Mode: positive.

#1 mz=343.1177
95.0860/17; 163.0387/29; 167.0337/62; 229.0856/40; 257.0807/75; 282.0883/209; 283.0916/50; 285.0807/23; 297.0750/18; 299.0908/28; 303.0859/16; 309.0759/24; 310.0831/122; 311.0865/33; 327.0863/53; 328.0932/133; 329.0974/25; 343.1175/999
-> Tentatively Tetramethylkaempferol, COc1ccc(-c2oc3cc(OC)cc(OC)c3c(=O)c2OC)cc1 or a related isomer (C19H18O6, [M+H]+). Retention time: 4.5 min.
Peak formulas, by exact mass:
- 343.1175 precursor
- 328.0932 C18H16O6+•
- 327.0863 C18H15O6+ (loss of CH4)
- 310.0831 C18H14O5+•
- 309.0759 C18H13O5+ (loss of CH6O)
- 303.0859 C16H15O6+ (loss of C3H4)
- 299.0908 C17H15O5+ (loss of C2H4O)
- 297.0750 C17H13O5+ (loss of C2H6O)
- 282.0883 C17H14O4+•
- 257.0807 C15H13O4+ (loss of C4H6O2)
- 229.0856 C14H13O3+ (loss of C5H6O3)
- 167.0337 C8H7O4+ (loss of C11H12O2)
- 163.0387 C9H7O3+ (loss of C10H12O3)
- 95.0860 C7H11+

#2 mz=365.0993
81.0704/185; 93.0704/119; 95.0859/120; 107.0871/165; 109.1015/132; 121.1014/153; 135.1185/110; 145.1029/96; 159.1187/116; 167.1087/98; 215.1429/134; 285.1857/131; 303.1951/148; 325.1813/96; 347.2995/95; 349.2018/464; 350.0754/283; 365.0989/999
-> Tentative composition C19H18NaO6+. Retention time: 4.5 min.

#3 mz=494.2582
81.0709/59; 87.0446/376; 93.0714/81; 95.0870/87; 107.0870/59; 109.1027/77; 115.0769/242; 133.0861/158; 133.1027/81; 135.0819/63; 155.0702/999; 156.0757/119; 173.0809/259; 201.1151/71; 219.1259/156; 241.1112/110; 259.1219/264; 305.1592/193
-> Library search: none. Formula: undetermined. Fragments with one fitting formula: 87.0446 C4H7O2+. Retention time: 4.5 min.

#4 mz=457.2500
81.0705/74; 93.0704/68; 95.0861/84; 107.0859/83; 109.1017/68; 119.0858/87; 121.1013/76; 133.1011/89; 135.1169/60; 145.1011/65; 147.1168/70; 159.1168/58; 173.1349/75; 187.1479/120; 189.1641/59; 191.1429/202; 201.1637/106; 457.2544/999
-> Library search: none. Candidate ion formulas, none certain: C17H37N4O10+, score 0.24. Fragments with one fitting formula: 159.1168 C12H15+, 147.1168 C11H15+, 145.1011 C11H13+, 135.1169 C10H15+, 119.0858 C9H11+, 109.1017 C8H13+, 107.0859 C8H11+, 95.0861 C7H11+, 93.0704 C7H9+, 81.0705 C6H9+. Retention time: 4.5 min.

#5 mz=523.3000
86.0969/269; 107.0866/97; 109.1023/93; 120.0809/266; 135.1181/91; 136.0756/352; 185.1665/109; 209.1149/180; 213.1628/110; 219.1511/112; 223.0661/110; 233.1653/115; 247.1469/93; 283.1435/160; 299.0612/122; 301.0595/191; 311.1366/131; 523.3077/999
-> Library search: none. Formula: undetermined. Fragments with one fitting formula: 120.0809 C8H10N+, 86.0969 C5H12N+. Possible markers: 120.0809 (phenylalanine immonium), 86.0969 (leucine or isoleucine immonium). Retention time: 4.6 min.

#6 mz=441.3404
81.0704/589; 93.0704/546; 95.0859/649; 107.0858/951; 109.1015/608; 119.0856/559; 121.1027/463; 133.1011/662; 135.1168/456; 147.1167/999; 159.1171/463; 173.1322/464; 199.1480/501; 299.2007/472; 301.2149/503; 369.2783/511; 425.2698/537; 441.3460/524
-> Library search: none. Formula: undetermined. Fragments with one fitting formula: 173.1322 C13H17+, 159.1171 C12H15+, 147.1167 C11H15+, 135.1168 C10H15+, 119.0856 C9H11+, 109.1015 C8H13+, 107.0858 C8H11+, 95.0859 C7H11+, 93.0704 C7H9+, 81.0704 C6H9+. Retention time: 4.6 min.

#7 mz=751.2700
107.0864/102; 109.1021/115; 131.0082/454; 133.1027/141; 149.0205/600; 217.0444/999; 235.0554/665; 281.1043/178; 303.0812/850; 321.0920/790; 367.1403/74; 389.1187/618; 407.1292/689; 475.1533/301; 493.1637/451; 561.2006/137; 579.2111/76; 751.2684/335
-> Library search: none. Formula: undetermined. Fragments with one fitting formula: 107.0864 C8H11+. Retention time: 4.7 min.

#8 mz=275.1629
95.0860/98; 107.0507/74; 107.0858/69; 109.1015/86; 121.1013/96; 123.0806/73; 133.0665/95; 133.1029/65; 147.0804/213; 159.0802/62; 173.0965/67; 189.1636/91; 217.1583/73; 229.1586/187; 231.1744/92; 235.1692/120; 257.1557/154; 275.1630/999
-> Tentatively Podocarpic acid, CC1(C(=O)O)CCCC2(C)c3cc(O)ccc3CCC12 or a related isomer (C17H22O3, [M+H]+). Retention time: 4.7 min.
Structure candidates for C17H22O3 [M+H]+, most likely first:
- Podocarpic acid, CC1(C(=O)O)CCCC2(C)c3cc(O)ccc3CCC12 32%
- 13-Hydroxy-8,11,13-podocarpatrien-18-oic acid, CC1(C(=O)O)CCCC2(C)c3ccc(O)cc3CCC12 16%
- not listed 52%
Peak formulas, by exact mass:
- 275.1630 precursor
- 231.1744 C16H23O+ (loss of CO2)
- 229.1586 C16H21O+ (loss of CH2O2)
- 217.1583 C15H21O+ (loss of C2H2O2)
- 189.1636 C14H21+ (loss of C3H2O3)
- 173.0965 C12H13O+ (loss of C5H10O2)
- 159.0802 C11H11O+ (loss of C6H12O2)
- 147.0804 C10H11O+ (loss of C7H12O2)
- 123.0806 C8H11O+ (loss of C9H12O2)
- 109.1015 C8H13+ (loss of C9H10O3)
- 107.0858 C8H11+ (loss of C9H12O3)
- 95.0860 C7H11+ (loss of C10H12O3)

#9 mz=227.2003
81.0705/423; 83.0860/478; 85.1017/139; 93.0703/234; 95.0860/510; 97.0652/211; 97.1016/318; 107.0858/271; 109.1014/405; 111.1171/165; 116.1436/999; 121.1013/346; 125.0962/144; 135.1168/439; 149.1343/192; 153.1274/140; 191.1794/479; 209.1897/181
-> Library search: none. Formula: undetermined. Mass differences fit H2O to 209.1897, 2 H2O to 191.1794. Fragments with one fitting formula: 125.0962 C8H13O+, 111.1171 C8H15+, 109.1014 C8H13+, 97.1016 C7H13+, 97.0652 C6H9O+, 95.0860 C7H11+, 85.1017 C6H13+, 83.0860 C6H11+, 81.0705 C6H9+. Retention time: 4.7 min.

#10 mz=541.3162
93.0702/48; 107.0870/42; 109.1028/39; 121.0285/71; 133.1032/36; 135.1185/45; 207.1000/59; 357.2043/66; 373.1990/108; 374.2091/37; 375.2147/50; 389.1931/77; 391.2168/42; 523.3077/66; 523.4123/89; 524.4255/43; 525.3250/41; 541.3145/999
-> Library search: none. Formula: undetermined. Mass differences fit H2O to 523.3077. Fragments with one fitting formula: 93.0702 C7H9+. Retention time: 4.8 min.

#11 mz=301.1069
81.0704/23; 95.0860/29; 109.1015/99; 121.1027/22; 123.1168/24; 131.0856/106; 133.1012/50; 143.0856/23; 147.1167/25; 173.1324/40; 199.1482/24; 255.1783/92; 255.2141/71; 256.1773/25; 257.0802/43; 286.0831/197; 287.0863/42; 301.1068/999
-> C17H17O5+; most likely C17H16O5 as [M+H]+. No structure assigned. Retention time: 4.8 min.
Peak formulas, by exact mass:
- 301.1068 precursor
- 286.0831 C16H14O5+•
- 257.0802 C15H13O4+ (loss of C2H4O)
- 143.0856 C11H11+ (loss of C6H6O5)
- 131.0856 C10H11+ (loss of C7H6O5)
- 95.0860 C7H11+
- 81.0704 C6H9+

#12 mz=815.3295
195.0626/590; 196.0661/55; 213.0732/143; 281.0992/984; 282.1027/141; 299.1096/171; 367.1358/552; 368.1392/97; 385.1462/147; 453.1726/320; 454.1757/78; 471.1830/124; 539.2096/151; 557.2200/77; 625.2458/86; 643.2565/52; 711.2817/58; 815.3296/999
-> [M+Na]+ of C36H56O19, probably CC(O)CC(=O)OC(C)CC(=O)OC(C)CC(=O)OC(C)CC(=O)OC(C)CC(=O)OC(C)CC(=O)OC(C)CC(=O)OC(C)CC(=O)OC(C)CC(=O)O. Retention time: 4.9 min.
Structure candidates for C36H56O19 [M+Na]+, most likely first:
- CC(O)CC(=O)OC(C)CC(=O)OC(C)CC(=O)OC(C)CC(=O)OC(C)CC(=O)OC(C)CC(=O)OC(C)CC(=O)OC(C)CC(=O)OC(C)CC(=O)O 78%
- not listed 22%
Peak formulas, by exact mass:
- 815.3296 precursor
- 711.2817 C32H48NaO16+ (loss of C4H8O3)
- 643.2565 C28H44NaO15+ (loss of C8H12O4)
- 625.2458 C28H42NaO14+ (loss of C8H14O5)
- 557.2200 C24H38NaO13+
- 539.2096 C24H36NaO12+
- 471.1830 C20H32NaO11+
- 453.1726 C20H30NaO10+
- 385.1462 C16H26NaO9+
- 367.1358 C16H24NaO8+
- 299.1096 C12H20NaO7+
- 281.0992 C12H18NaO6+
- 213.0732 C8H14NaO5+
- 195.0626 C8H12NaO4+

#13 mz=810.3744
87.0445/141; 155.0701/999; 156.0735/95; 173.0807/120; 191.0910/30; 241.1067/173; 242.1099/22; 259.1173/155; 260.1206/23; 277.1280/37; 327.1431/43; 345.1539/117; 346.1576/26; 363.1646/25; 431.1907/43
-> [M+NH4]+ of C36H56O19, probably CC(O)CC(=O)OC(C)CC(=O)OC(C)CC(=O)OC(C)CC(=O)OC(C)CC(=O)OC(C)CC(=O)OC(C)CC(=O)OC(C)CC(=O)OC(C)CC(=O)O. Retention time: 4.9 min.
Structure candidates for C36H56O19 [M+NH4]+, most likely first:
- CC(O)CC(=O)OC(C)CC(=O)OC(C)CC(=O)OC(C)CC(=O)OC(C)CC(=O)OC(C)CC(=O)OC(C)CC(=O)OC(C)CC(=O)OC(C)CC(=O)O 75%
- not listed 25%
Peak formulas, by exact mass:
- 431.1907 C20H31O10+
- 345.1539 C16H25O8+
- 327.1431 C16H23O7+
- 259.1173 C12H19O6+
- 241.1067 C12H17O5+
- 173.0807 C8H13O4+
- 155.0701 C8H11O3+
- 87.0445 C4H7O2+

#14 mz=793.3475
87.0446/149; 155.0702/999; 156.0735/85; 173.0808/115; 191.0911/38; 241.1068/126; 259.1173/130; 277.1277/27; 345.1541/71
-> [M+H]+ of C36H56O19; best candidate, uncertain: CC(O)CC(=O)OC(C)CC(=O)OC(C)CC(=O)OC(C)CC(=O)OC(C)CC(=O)OC(C)CC(=O)OC(C)CC(=O)OC(C)CC(=O)OC(C)CC(=O)O. Retention time: 4.9 min.
Structure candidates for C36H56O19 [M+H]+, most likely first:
- CC(O)CC(=O)OC(C)CC(=O)OC(C)CC(=O)OC(C)CC(=O)OC(C)CC(=O)OC(C)CC(=O)OC(C)CC(=O)OC(C)CC(=O)OC(C)CC(=O)O 68%
- not listed 32%
Peak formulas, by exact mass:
- 345.1541 C16H25O8+
- 259.1173 C12H19O6+
- 241.1068 C12H17O5+
- 173.0808 C8H13O4+
- 155.0702 C8H11O3+
- 87.0446 C4H7O2+

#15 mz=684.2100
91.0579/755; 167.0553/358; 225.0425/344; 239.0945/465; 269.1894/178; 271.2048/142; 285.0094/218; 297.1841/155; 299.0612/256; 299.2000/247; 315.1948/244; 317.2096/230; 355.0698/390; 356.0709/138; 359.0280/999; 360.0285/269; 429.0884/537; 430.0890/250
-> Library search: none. Formula: undetermined. Retention time: 4.9 min.

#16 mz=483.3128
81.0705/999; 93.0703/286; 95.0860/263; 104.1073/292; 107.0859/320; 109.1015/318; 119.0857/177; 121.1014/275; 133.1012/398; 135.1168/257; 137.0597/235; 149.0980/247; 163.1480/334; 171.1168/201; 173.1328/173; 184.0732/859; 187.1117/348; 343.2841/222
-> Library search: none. Formula: undetermined. Fragments with one fitting formula: 173.1328 C13H17+, 171.1168 C13H15+, 163.1480 C12H19+, 135.1168 C10H15+, 119.0857 C9H11+, 109.1015 C8H13+, 107.0859 C8H11+, 104.1073 C5H14NO+, 95.0860 C7H11+, 93.0703 C7H9+, 81.0705 C6H9+. Possible markers: 104.1073 (choline). Retention time: 5.0 min.

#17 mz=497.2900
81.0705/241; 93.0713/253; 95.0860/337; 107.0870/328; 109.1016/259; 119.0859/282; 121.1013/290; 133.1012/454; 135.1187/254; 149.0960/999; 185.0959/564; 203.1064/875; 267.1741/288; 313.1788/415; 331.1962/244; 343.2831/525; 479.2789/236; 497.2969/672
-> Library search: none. Formula: undetermined. Mass differences fit H2O to 479.2789. Fragments with one fitting formula: 119.0859 C9H11+, 109.1016 C8H13+, 95.0860 C7H11+, 81.0705 C6H9+. Retention time: 5.0 min.

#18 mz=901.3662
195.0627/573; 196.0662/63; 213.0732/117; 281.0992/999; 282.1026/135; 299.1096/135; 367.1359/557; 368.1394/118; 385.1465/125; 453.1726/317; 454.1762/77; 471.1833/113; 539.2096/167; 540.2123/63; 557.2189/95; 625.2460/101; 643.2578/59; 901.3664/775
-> [M+Na]+ of C40H62O21, probably CC(O)CC(=O)OC(C)CC(=O)OC(C)CC(=O)OC(C)CC(=O)OC(C)CC(=O)OC(C)CC(=O)OC(C)CC(=O)OC(C)CC(=O)OC(C)CC(=O)OC(C)CC(=O)O. Retention time: 5.0 min.
Structure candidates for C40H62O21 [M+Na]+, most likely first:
- CC(O)CC(=O)OC(C)CC(=O)OC(C)CC(=O)OC(C)CC(=O)OC(C)CC(=O)OC(C)CC(=O)OC(C)CC(=O)OC(C)CC(=O)OC(C)CC(=O)OC(C)CC(=O)O 76%
- not listed 24%
Peak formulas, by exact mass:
- 901.3664 precursor
- 625.2460 C28H42NaO14+
- 557.2189 C24H38NaO13+
- 539.2096 C24H36NaO12+
- 471.1833 C20H32NaO11+
- 453.1726 C20H30NaO10+
- 385.1465 C16H26NaO9+
- 367.1359 C16H24NaO8+
- 299.1096 C12H20NaO7+
- 281.0992 C12H18NaO6+
- 213.0732 C8H14NaO5+
- 195.0627 C8H12NaO4+

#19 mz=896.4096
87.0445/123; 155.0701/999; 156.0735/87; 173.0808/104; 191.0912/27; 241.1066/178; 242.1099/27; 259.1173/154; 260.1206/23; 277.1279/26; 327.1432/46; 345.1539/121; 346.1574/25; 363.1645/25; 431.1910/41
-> [M+NH4]+ of C40H62O21, probably CC(O)CC(=O)OC(C)CC(=O)OC(C)CC(=O)OC(C)CC(=O)OC(C)CC(=O)OC(C)CC(=O)OC(C)CC(=O)OC(C)CC(=O)OC(C)CC(=O)OC(C)CC(=O)O. Retention time: 5.0 min.
Structure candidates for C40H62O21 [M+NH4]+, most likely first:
- CC(O)CC(=O)OC(C)CC(=O)OC(C)CC(=O)OC(C)CC(=O)OC(C)CC(=O)OC(C)CC(=O)OC(C)CC(=O)OC(C)CC(=O)OC(C)CC(=O)OC(C)CC(=O)O 71%
- not listed 29%
Peak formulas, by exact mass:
- 431.1910 C20H31O10+
- 345.1539 C16H25O8+
- 327.1432 C16H23O7+
- 259.1173 C12H19O6+
- 241.1066 C12H17O5+
- 173.0808 C8H13O4+
- 155.0701 C8H11O3+
- 87.0445 C4H7O2+

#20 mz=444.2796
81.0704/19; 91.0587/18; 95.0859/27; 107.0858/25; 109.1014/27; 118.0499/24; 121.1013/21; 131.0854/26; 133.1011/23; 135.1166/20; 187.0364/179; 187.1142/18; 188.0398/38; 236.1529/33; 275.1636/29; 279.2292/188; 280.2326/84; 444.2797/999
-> C25H40NaO5+; most likely C25H40O5 as [M+Na]+. No structure assigned. The selected precursor is its M+1 isotope peak. Retention time: 5.0 min.

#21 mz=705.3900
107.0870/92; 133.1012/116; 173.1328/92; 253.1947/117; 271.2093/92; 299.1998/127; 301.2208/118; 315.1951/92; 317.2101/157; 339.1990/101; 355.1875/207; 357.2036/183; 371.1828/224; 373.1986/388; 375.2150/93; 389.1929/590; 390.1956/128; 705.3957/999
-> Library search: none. Formula: undetermined. Fragments with one fitting formula: 173.1328 C13H17+. Retention time: 5.0 min.

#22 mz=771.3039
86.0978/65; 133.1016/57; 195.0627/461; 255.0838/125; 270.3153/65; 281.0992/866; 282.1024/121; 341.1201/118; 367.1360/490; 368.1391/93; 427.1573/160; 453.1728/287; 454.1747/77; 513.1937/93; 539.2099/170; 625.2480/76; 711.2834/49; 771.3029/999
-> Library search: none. Formula: undetermined. Retention time: 5.0 min.

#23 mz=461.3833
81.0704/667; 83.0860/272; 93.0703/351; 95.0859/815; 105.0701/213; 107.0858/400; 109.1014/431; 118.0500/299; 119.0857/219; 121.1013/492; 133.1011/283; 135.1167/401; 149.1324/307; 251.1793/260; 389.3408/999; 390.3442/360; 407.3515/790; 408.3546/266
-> C26H53O6+; most likely C26H52O6 as [M+H]+. No structure assigned. Retention time: 5.1 min.
Structure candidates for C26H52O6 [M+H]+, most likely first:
- 2,16,17,21-tetrahydroxyhexacosanoic acid, CCCCCC(O)CCCC(O)C(O)CCCCCCCCCCCCCC(O)C(=O)O 11%
- [1,2,2,3,3-pentakis(hydroxymethyl)cycloicosyl]methanol, OCC1(CO)CCCCCCCCCCCCCCCCCC(CO)(CO)C1(CO)CO 3%
- not listed 86%
Peak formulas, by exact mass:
- 407.3515 C26H47O3+ (loss of 3 H2O)
- 389.3408 C26H45O2+ (loss of H8O4)
- 149.1324 C11H17+
- 135.1167 C10H15+
- 119.0857 C9H11+
- 109.1014 C8H13+
- 107.0858 C8H11+
- 105.0701 C8H9+
- 95.0859 C7H11+
- 93.0703 C7H9+
- 83.0860 C6H11+
- 81.0704 C6H9+

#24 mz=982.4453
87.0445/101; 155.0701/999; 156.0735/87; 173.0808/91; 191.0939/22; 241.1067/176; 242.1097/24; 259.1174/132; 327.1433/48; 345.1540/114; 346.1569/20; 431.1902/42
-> C44H72NO23+; most likely C44H68O23 as [M+NH4]+. No structure assigned. Retention time: 5.1 min.
Structure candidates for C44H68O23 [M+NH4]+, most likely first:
- CC(O)CC(=O)OC(C)CC(=O)OC(C)CC(=O)OC(C)CC(=O)OC(C)CC(=O)OC(C)CC(=O)OC(C)CC(=O)OC(C)CC(=O)OC(C)CC(=O)OC(C)CC(=O)OC(C)CC(=O)O (in silico) 20%
- not listed 80%
Peak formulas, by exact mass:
- 431.1902 C20H31O10+
- 345.1540 C16H25O8+
- 327.1433 C16H23O7+
- 259.1174 C12H19O6+
- 241.1067 C12H17O5+
- 173.0808 C8H13O4+
- 155.0701 C8H11O3+
- 87.0445 C4H7O2+

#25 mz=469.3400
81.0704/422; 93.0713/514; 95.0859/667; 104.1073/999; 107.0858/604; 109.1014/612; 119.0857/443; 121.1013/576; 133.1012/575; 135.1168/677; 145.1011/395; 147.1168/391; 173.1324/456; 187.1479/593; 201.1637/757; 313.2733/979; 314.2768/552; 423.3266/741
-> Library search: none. Candidate ion formulas, none certain: C29H45N2O3+, score 0.42. Fragments with one fitting formula: 173.1324 C13H17+, 147.1168 C11H15+, 145.1011 C11H13+, 135.1168 C10H15+, 119.0857 C9H11+, 109.1014 C8H13+, 107.0858 C8H11+, 104.1073 C5H14NO+, 95.0859 C7H11+, 81.0704 C6H9+. Possible markers: 104.1073 (choline). Retention time: 5.1 min.

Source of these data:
Species named by the depositors: Homo sapiens
MS platform: Q Exactive
Preparation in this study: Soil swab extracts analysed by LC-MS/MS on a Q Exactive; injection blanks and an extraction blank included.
Treatment: corpse decomposition
Setting: pine forest
Time: 0 days since placement
Material: soil beneath corpse left hip
Health: pre rupture
Dataset: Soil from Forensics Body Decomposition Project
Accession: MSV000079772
